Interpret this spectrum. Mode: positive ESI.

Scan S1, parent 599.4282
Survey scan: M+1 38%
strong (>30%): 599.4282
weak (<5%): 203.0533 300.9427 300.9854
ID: Composition C35H60NaO6+; not identified further. It comes off at 10.3 min. Energy setting: 40.

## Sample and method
Sample origin: Triticum aestivum
Acquired on: Thermo Q Exactive HF-X Orbitrap
Run details: method: positive polarity, C18; material: grain; extract: 80% methanol; strain: Zhoumai 22; chromatography: Reversed phase; Thermo Hypersil GOLD C18 (100 x 2.1mm, 1.9um); sample source: wheat grains
Project: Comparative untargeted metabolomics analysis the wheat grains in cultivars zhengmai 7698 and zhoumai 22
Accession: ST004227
